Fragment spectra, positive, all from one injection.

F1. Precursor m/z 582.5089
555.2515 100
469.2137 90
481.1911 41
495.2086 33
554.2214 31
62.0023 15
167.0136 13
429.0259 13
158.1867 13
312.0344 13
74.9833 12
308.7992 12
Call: The ion is C35H68NO5+. This scan alone may not settle the call. Some main peaks are unassigned, so the spectrum may be mixed. Retention 22.3 min.

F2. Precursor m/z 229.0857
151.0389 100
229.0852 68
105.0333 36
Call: [M+H]+ of C14H12O3; a weak lead is oxybenzone, COc1ccc(C(=O)c2ccccc2)c(O)c1 or something close to it. Class: Benzene and substituted derivatives. Estimated probability 0.52. Retention 17.2 min.
Annotated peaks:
- m/z 229.0852 C14H13O3+ precursor
- m/z 151.0389 C8H7O3+ loss of C6H6
- m/z 105.0333 C7H5O+ loss of C7H8O2
Possible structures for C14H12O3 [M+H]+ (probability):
- oxybenzone, COc1ccc(C(=O)c2ccccc2)c(O)c1, p=48%
- (4-hydroxy-3-methoxyphenyl)-phenylmethanone, COc1cc(C(=O)c2ccccc2)ccc1O, p=5%
- (2-hydroxy-5-methoxyphenyl)-phenylmethanone, COc1ccc(O)c(C(=O)c2ccccc2)c1, p=4%
- something else, p=43%

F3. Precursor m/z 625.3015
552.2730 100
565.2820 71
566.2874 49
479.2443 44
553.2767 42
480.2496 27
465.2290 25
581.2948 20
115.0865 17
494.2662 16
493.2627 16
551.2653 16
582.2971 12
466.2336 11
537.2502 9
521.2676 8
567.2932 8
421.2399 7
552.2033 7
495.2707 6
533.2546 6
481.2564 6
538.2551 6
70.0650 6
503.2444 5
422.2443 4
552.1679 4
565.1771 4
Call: Mass differences fit HNCO to 582.2971, C6H10O4 to 479.2443. Low-mass fragments fit 115.0865 C5H11N2O+, 70.0650 C4H8N+. No formula scored well. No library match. Retention 20.6 min.

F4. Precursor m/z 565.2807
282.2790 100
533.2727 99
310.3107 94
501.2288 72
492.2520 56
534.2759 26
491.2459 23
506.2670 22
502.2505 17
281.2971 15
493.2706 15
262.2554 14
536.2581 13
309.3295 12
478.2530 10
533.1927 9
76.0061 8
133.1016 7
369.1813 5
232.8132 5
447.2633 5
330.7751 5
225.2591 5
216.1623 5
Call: Tentative composition C34H37N4O4+. This scan alone may not settle the call. Retention 22.7 min.

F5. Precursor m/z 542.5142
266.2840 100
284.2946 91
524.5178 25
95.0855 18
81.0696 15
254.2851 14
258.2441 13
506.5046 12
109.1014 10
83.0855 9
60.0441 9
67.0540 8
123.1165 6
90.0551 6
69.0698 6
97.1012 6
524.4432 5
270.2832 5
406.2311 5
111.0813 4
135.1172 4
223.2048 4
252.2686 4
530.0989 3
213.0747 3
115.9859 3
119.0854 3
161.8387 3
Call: Tentatively the lipid Cer 33:0;O3 (C33H67NO4, [M+H]+). Estimated probability 0.59. Retention 23.7 min.
Annotated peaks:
- m/z 284.2946 C18H38NO+
- m/z 266.2840 C18H36N+
- m/z 254.2851 C17H36N+
- m/z 123.1165 C9H15+
- m/z 109.1014 C8H13+
- m/z 97.1012 C7H13+
- m/z 95.0855 C7H11+
- m/z 90.0551 C3H8NO2+
- m/z 83.0855 C6H11+
- m/z 81.0696 C6H9+
- m/z 69.0698 C5H9+
- m/z 67.0540 C5H7+
- m/z 60.0441 C2H6NO+

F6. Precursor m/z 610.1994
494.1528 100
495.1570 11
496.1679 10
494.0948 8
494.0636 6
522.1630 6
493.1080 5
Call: No formula scored well. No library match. Retention 22.6 min.

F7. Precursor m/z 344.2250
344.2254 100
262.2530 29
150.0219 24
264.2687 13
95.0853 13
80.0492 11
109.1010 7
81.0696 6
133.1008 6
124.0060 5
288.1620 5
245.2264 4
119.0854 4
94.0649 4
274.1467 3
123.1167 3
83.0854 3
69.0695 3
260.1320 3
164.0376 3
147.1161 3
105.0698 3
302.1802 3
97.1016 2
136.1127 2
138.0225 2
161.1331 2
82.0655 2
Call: Tentative composition C18H34NO3S+. Estimated probability 0.63. Retention 17.1 min.
Annotated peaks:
- m/z 344.2254 C18H34NO3S+ precursor
- m/z 288.1620 C14H26NO3S+ loss of C4H8
- m/z 274.1467 C13H24NO3S+ loss of C5H10
- m/z 264.2687 C18H34N+ loss of SO3
- m/z 262.2530 C18H32N+ loss of H2O3S
- m/z 260.1320 C12H22NO3S+ loss of C6H12
- m/z 245.2264 C18H29+ loss of H5NO3S
- m/z 164.0376 C5H10NO3S+ loss of C13H24
- m/z 161.1331 C12H17+ loss of C6H17NO3S
- m/z 150.0219 C4H8NO3S+ loss of C14H26
- m/z 147.1161 C11H15+ loss of C7H19NO3S
- m/z 138.0225 C3H8NO3S+
- m/z 136.1127 C9H14N+
- m/z 133.1008 C10H13+
- m/z 124.0060 C2H6NO3S+
- m/z 123.1167 C9H15+
- m/z 119.0854 C9H11+
- m/z 109.1010 C8H13+
- m/z 105.0698 C8H9+
- m/z 97.1016 C7H13+
- m/z 95.0853 C7H11+
- m/z 94.0649 C6H8N+
- m/z 83.0854 C6H11+
- m/z 82.0655 C5H8N+
- m/z 81.0696 C6H9+
- m/z 80.0492 C5H6N+
- m/z 69.0695 C5H9+

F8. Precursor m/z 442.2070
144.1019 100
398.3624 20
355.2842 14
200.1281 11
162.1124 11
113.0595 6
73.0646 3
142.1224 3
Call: The ion is C21H32NO9+. This scan alone may not settle the call. Estimated probability 0.94. Retention 18.1 min.
Annotated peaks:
- m/z 200.1281 C10H18NO3+
- m/z 162.1124 C7H16NO3+
- m/z 113.0595 C6H9O2+

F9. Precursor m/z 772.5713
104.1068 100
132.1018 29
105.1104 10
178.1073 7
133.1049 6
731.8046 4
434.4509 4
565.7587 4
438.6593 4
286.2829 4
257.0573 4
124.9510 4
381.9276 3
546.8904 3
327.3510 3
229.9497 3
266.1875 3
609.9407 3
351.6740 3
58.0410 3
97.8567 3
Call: Low-mass fragments fit 132.1018 C6H14NO2+, 104.1068 C5H14NO+. Often a marker: 104.1068 (choline); isomers are possible. No formula scored well. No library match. Retention 20.5 min.

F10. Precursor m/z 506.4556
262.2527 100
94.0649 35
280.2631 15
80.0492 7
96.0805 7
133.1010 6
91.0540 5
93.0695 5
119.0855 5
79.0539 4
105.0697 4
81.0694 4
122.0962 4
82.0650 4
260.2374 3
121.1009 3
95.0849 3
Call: Probably Cer 32:3;O2, C32H59NO3, as [M+H]+. Estimated probability 0.75. Retention 20.0 min.
Annotated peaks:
- m/z 280.2631 C18H34NO+
- m/z 262.2527 C18H32N+
- m/z 133.1010 C10H13+
- m/z 119.0855 C9H11+
- m/z 96.0805 C6H10N+
- m/z 94.0649 C6H8N+
- m/z 93.0695 C7H9+
- m/z 91.0540 C7H7+
- m/z 80.0492 C5H6N+
- m/z 79.0539 C6H7+

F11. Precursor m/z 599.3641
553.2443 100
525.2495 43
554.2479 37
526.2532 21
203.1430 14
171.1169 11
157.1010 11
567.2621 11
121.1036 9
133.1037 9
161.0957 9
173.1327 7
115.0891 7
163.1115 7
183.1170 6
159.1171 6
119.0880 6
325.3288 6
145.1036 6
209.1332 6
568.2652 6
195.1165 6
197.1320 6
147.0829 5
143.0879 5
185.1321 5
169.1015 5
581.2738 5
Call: Low-mass fragments fit 173.1327 C13H17+, 171.1169 C13H15+, 169.1015 C13H13+, 163.1115 C11H15O+, 161.0957 C11H13O+, 159.1171 C12H15+, 157.1010 C12H13+. No formula scored well. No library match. Retention 19.4 min.

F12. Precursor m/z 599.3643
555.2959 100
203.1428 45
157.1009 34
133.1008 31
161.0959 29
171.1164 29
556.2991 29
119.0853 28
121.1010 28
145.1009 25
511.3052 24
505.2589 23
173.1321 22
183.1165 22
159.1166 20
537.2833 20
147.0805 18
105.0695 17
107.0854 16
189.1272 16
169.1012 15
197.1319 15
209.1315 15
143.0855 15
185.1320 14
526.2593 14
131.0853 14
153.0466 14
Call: Low-mass fragments fit 173.1321 C13H17+, 171.1164 C13H15+, 169.1012 C13H13+, 159.1166 C12H15+, 157.1009 C12H13+, 145.1009 C11H13+, 143.0855 C11H11+, 133.1008 C10H13+, 131.0853 C10H11+, 121.1010 C9H13+, 119.0853 C9H11+, 107.0854 C8H11+, 105.0695 C8H9+. No formula scored well. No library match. Retention 19.8 min.

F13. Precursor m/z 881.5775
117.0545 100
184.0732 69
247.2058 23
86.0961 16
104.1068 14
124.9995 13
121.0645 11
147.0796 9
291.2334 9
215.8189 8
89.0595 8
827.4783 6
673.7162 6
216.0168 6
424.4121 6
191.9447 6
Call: Low-mass fragments fit 121.0645 C8H9O+, 117.0545 C5H9O3+, 104.1068 C5H14NO+, 89.0595 C4H9O2+, 86.0961 C5H12N+. No formula scored well. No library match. Retention 19.9 min.

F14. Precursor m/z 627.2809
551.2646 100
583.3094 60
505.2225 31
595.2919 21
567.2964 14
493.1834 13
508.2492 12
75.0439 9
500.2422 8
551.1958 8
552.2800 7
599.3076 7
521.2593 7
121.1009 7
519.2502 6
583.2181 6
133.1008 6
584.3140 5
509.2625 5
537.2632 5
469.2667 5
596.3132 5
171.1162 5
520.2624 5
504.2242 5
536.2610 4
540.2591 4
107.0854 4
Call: Tentative composition C35H39N4O7+. Estimated probability 0.59. Retention 21.8 min.
Annotated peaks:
- m/z 583.2181 C32H31N4O7+ loss of C3H8
- m/z 551.2646 C33H35N4O4+ loss of C2H4O3
- m/z 519.2502 C30H35N2O6+ loss of C5H4N2O
- m/z 508.2492 C33H34NO4+ loss of C2H5N3O3
- m/z 500.2422 C31H34NO5+ loss of C4H5N3O2
- m/z 493.1834 C26H27N3O7+•
- m/z 171.1162 C13H15+
- m/z 133.1008 C10H13+
- m/z 121.1009 C9H13+
- m/z 107.0854 C8H11+
- m/z 75.0439 C3H7O2+

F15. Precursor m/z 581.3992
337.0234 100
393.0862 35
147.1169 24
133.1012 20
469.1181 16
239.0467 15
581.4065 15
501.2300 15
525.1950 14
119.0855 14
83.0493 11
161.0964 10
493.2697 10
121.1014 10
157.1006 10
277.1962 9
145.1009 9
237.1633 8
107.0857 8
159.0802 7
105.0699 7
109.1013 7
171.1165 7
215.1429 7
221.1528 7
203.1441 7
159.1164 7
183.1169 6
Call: Tentative composition C40H53O3+. The call may need more than this one scan. Some main peaks are unassigned, so the spectrum may be mixed. Retention 20.9 min.

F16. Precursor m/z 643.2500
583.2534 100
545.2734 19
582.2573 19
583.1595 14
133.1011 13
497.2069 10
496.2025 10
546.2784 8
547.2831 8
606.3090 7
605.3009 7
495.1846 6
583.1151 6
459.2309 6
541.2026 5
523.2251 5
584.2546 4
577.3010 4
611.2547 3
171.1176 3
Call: Mass differences fit H3PO4 to 545.2734. Low-mass fragments fit 133.1011 C10H13+. No formula scored well. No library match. Retention 22.8 min.

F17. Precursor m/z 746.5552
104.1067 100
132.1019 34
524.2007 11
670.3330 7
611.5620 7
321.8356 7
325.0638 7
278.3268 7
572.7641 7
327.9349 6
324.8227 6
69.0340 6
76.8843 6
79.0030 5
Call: C44H76NO8+; most likely C44H75NO8 as [M+H]+. No structure assigned. This scan alone may not settle the call. Estimated probability 0.77. Retention 20.4 min.
Annotated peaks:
- m/z 132.1019 C6H14NO2+
- m/z 104.1067 C5H14NO+
- m/z 79.0030 CH3O4+
- m/z 69.0340 C4H5O+

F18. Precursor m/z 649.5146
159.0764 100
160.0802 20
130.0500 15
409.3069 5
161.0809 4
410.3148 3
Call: Tentative composition C38H69N2O6+. This ion alone may not settle the call. Estimated probability 0.81. Retention 23.4 min.
Annotated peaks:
- m/z 409.3069 C23H41N2O4+
- m/z 159.0764 C6H11N2O3+
- m/z 130.0500 C5H8NO3+

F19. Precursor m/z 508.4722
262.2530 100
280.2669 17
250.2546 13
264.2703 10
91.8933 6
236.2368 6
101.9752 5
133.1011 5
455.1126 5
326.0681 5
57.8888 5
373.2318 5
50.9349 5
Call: C32H62NO3+; most likely C32H61NO3 as [M+H]+. No structure assigned. This scan alone may not settle the call. Estimated probability 0.93. Retention 23.2 min.
Annotated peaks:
- m/z 262.2530 C18H32N+
- m/z 236.2368 C16H30N+
- m/z 133.1011 C10H13+

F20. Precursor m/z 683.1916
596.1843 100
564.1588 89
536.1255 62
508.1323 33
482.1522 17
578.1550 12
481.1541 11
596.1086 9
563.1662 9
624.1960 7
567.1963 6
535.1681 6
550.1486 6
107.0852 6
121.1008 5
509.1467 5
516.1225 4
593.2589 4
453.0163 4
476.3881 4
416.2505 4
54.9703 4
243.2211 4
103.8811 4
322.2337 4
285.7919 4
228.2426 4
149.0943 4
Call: Low-mass fragments fit 121.1008 C9H13+, 107.0852 C8H11+. No formula scored well. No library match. Retention 21.7 min.

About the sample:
Source given for the study: environmental samples
Acquired on: Q Exactive
Preparation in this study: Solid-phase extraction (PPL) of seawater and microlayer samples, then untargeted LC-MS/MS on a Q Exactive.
Extract: solid-phase extraction (PPL)
Material: total organic matter
Setting: seaspray mesocosm
Study: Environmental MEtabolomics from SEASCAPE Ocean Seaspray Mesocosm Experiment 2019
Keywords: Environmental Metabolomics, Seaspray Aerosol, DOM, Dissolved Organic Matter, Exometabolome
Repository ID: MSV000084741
